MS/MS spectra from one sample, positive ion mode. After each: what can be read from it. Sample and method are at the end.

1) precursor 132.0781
69.046 | 0.10 = C3H5N2+ (loss of CH5NO2); 72.058 | 0.10; 84.045 | 0.10; 87.056 | 0.17 = C3H7N2O+ (loss of CH3NO); 87.080 | 0.26; 90.057 | 0.85 = C3H8NO2+ (loss of CH2N2); 114.066 | 0.09 = C4H8N3O+ (loss of H2O); 119.069 | 0.25
132.079 | 1.00 = C4H10N3O2+ precursor
What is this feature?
Likely Creatine, CN(CC(=O)O)C(=N)N (C4H9N3O2, [M+H]+). Class: Carboxylic acids and derivatives. It comes off at 16 s.
Candidates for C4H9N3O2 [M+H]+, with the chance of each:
- Creatine, CN(CC(=O)O)C(=N)N: 0.82
- other: 0.18

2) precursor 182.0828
91.056 | 1.00 = C7H7+ benzyl/tropylium; 92.059 | 0.09; 95.051 | 0.41 = C6H7O+ (loss of C3H5NO2); 107.050 | 0.32 = C7H7O+ hydroxybenzyl; 119.050 | 0.62 = C8H7O+ (loss of CH5NO2); 120.053 | 0.09; 123.045 | 0.65 = C7H7O2+ (loss of C2H5NO); 124.048 | 0.07
136.077 | 0.83 = C8H10NO+ tyrosine immonium; 137.079 | 0.07
Annotation?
Likely Tyrosine, NC(Cc1ccc(O)cc1)C(=O)O (C9H11NO3, [M+H]+). Class: Carboxylic acids and derivatives. It comes off at 21 s.
Candidates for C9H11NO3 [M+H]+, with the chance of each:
- Tyrosine, NC(Cc1ccc(O)cc1)C(=O)O: 0.90
- other: 0.10

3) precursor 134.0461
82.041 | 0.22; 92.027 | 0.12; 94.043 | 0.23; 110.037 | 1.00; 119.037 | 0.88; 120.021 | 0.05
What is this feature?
Ion formula C5H4N5+; adduct and structure open. Another ion of the same compound would help confirm this. Much of the strong signal is not assigned to this ion. It comes off at 21 s.

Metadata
Organism: Mus musculus
Acquired on: impact
Sample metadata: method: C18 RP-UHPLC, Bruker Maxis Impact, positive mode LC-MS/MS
